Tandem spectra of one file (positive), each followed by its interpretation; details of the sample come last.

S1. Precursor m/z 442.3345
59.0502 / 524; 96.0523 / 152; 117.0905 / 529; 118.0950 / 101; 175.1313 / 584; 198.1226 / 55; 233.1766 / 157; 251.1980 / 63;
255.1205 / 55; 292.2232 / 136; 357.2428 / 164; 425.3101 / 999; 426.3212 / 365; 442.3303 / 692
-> Mass differences fit NH3 to 425.3101. By mass alone: 59.0502 C3H7O+. Formula: undetermined. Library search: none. It comes off at 1.7 min.

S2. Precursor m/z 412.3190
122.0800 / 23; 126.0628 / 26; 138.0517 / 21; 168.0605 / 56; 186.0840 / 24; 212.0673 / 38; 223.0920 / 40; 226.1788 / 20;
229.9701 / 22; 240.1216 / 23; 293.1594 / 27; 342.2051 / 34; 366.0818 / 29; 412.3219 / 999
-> Ion formula probably C27H42NO2+. A better scan would help confirm this. It comes off at 1.7 min.

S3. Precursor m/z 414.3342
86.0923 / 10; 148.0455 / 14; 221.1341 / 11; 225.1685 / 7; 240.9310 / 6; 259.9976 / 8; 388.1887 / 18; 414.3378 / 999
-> The ion is C27H44NO2+. A better scan would help confirm this. It comes off at 1.5 min.

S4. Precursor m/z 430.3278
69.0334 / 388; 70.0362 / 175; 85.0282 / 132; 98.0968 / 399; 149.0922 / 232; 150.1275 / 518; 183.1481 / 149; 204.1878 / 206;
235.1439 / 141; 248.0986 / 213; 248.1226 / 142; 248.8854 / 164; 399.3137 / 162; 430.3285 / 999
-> Ion formula probably C27H44NO3+. A better scan would help confirm this. It comes off at 1.7 min.

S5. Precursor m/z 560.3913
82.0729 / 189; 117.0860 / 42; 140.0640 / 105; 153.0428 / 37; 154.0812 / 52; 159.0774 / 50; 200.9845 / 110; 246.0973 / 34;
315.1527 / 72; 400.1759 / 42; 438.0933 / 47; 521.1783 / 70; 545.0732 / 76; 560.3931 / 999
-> Ion formula probably C33H54NO6+. A better scan would help confirm this. It comes off at 1.5 min.

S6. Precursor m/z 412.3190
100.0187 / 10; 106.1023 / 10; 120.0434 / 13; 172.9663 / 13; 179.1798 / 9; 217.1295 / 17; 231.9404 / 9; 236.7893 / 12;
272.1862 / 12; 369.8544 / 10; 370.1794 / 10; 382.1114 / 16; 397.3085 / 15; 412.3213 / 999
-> The ion is C27H42NO2+. A better scan would help confirm this. It comes off at 1.6 min.

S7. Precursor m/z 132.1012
51.0240 / 133 <C4H3+ (loss of C2H11NO2)>; 58.0650 / 999 <C3H8N+ (loss of C3H6O2)>; 59.0711 / 24; 60.0783 / 67; 64.0270 / 100; 65.0380 / 189 <C5H5+ (loss of CH9NO2)>; 71.0718 / 46; 90.0483 / 125;
91.0517 / 129; 115.0490 / 38
-> C6H14NO2+; most likely C6H13NO2 as [M+H]+. No structure assigned. Confidence 0.71. It comes off at 1.6 min.
Possible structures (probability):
Alanine betaine, CC(C(=O)[O-])[N+](C)(C)C as [M+H]+: 0.28
(2-methoxy-2-oxoethyl)-trimethylazanium, COC(=O)C[N+](C)(C)C as [M]+: 0.07
Beta-alanine betaine, C[N+](C)(C)CCC(=O)[O-] as [M+H]+: 0.04
(3-hydroxy-2-oxopropyl)-trimethylazanium, C[N+](C)(C)CC(=O)CO as [M]+: 0.04
none of these: 0.57

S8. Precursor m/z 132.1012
58.0651 / 838 <C3H8N+ (loss of C3H6O2)>; 59.0727 / 854; 60.0817 / 409 <C3H10N+ (loss of C3H4O2)>; 65.0379 / 77 <C5H5+ (loss of CH9NO2)>; 69.0320 / 67 <C4H5O+ (loss of C2H9NO)>; 73.0300 / 663; 74.0299 / 182; 79.0541 / 128 <C6H7+ (loss of 2 H2O + NH3)>;
90.9009 / 88; 91.0526 / 259; 92.8988 / 83; 105.0658 / 153; 117.0572 / 100; 132.1011 / 999 <C6H14NO2+ precursor>
-> The ion is C6H14NO2+. A better scan would help confirm this. Confidence 0.98. It comes off at 1.8 min.
Possible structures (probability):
(2-hydroxy-3-oxopropyl)-trimethylazanium, C[N+](C)(C)CC(O)C=O as [M]+: 0.17
Beta-alanine betaine, C[N+](C)(C)CCC(=O)[O-] as [M+H]+: 0.13
none of these: 0.70

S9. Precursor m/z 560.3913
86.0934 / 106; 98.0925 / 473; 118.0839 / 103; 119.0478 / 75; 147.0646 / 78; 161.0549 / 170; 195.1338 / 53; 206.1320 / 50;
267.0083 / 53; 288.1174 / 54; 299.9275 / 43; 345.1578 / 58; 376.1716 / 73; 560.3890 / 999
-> The ion is C33H54NO6+. A better scan would help confirm this. It comes off at 1.5 min.

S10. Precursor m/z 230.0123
74.0155 / 120; 75.0207 / 48; 108.9836 / 582; 109.9907 / 88; 110.9799 / 399; 111.9829 / 32; 128.0003 / 29; 144.9599 / 999 <C6H3Cl2+ (loss of C4H7NO)>;
145.9662 / 45; 146.9571 / 775; 147.9609 / 101; 148.9556 / 36; 172.9565 / 228 <C7H3Cl2O+ (loss of C3H7N)>; 174.9566 / 147
-> C10H10Cl2NO+; most likely C10H9Cl2NO as [M+H]+. No structure assigned. Likely class: Benzene and substituted derivatives. Confidence 0.84. It comes off at 1.8 min.
Possible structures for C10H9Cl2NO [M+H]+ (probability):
2,4-dichloro-N-cyclopropylbenzamide, O=C(NC1CC1)c1ccc(Cl)cc1Cl: 0.06
2,3-dichloro-N-cyclopropylbenzamide, O=C(NC1CC1)c1cccc(Cl)c1Cl: 0.04
none of these: 0.90

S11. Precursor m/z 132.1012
55.9318 / 58; 58.0653 / 857 <C3H8N+ (loss of C3H6O2)>; 59.0738 / 645; 60.0794 / 783 <C3H10N+ (loss of C3H4O2)>; 73.0295 / 814 <C3H5O2+ (loss of C3H9N)>; 77.0376 / 56; 79.0522 / 103; 86.1001 / 69;
90.9496 / 23; 91.0554 / 122; 106.0660 / 36; 107.0516 / 330; 119.9895 / 69; 132.1024 / 999 <C6H14NO2+ precursor>
-> C6H14NO2+; most likely C6H13NO2 as [M+H]+. No structure assigned. Confidence 0.89. It comes off at 1.5 min.
Possible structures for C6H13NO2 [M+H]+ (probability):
Beta-alanine betaine, C[N+](C)(C)CCC(=O)[O-]: 0.55
none of these: 0.45

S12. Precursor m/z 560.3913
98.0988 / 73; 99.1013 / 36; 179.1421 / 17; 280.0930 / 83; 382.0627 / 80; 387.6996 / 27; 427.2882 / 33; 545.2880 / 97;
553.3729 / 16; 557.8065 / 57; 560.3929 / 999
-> The ion is C33H54NO6+. A better scan would help confirm this. It comes off at 1.5 min.

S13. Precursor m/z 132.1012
58.0642 / 655 <C3H8N+ (loss of C3H6O2)>; 59.0724 / 999; 60.0799 / 619 <C3H10N+ (loss of C3H4O2)>; 65.0384 / 223 <C5H5+ (loss of CH9NO2)>; 73.0295 / 453 <C3H5O2+ (loss of C3H9N)>; 74.0288 / 186; 77.0372 / 138; 91.0531 / 386;
92.0566 / 106; 93.0653 / 85; 104.0455 / 137; 106.0749 / 130; 108.0794 / 78; 132.1026 / 538 <C6H14NO2+ precursor>
-> The ion is C6H14NO2+. A better scan would help confirm this. Confidence 0.98. It comes off at 1.6 min.
Possible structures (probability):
(2-hydroxy-3-oxopropyl)-trimethylazanium, C[N+](C)(C)CC(O)C=O as [M]+: 0.17
Beta-alanine betaine, C[N+](C)(C)CCC(=O)[O-] as [M+H]+: 0.13
none of these: 0.70

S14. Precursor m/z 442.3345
55.0168 / 42 <C3H3O+>; 57.0325 / 192 <C3H5O+>; 58.0617 / 56; 59.0494 / 999 <C3H7O+>; 60.0540 / 67; 66.0037 / 41; 73.0273 / 39; 115.0976 / 104;
121.0550 / 60; 133.0997 / 45 <C10H13+>; 150.1248 / 90; 181.0814 / 54; 393.2512 / 60; 442.3346 / 57 <C21H48NO8+ precursor>
-> [M+NH4]+ of C21H44O8, probably PPG (7), CC(O)COC(C)COC(C)COC(C)COC(C)COC(C)COC(C)CO. Likely class: Organooxygen compounds. A better scan would help confirm this. Confidence 0.80. It comes off at 1.7 min.
Possible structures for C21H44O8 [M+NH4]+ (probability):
PPG (7), CC(O)COC(C)COC(C)COC(C)COC(C)COC(C)COC(C)CO: 0.80
CC(O)COCC(C)OCC(C)OCC(C)OCC(C)OCC(C)OCC(C)O: 0.03
none of these: 0.17

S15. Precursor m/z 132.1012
56.0576 / 93; 58.0648 / 578 <C3H8N+ (loss of C3H6O2)>; 59.0719 / 599; 60.0804 / 269 <C3H10N+ (loss of C3H4O2)>; 67.0504 / 77; 73.0280 / 321 <C3H5O2+ (loss of C3H9N)>; 77.0395 / 98; 79.0569 / 123;
90.9033 / 69; 91.0562 / 182; 105.0688 / 116; 107.0531 / 69; 107.0848 / 87; 132.1011 / 999 <C6H14NO2+ precursor>
-> The ion is C6H14NO2+. A better scan would help confirm this. Confidence 0.98. It comes off at 1.7 min.
Possible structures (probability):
(2-hydroxy-3-oxopropyl)-trimethylazanium, C[N+](C)(C)CC(O)C=O as [M]+: 0.17
Beta-alanine betaine, C[N+](C)(C)CCC(=O)[O-] as [M+H]+: 0.13
none of these: 0.70

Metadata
Source: Antarctic bacteria
Instrument: Agilent QTOF
Study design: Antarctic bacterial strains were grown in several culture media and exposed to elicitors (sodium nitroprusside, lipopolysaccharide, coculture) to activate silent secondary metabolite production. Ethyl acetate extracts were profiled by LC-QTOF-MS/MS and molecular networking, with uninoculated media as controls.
This injection: treatment: sodium nitroprusside (SNP)
Data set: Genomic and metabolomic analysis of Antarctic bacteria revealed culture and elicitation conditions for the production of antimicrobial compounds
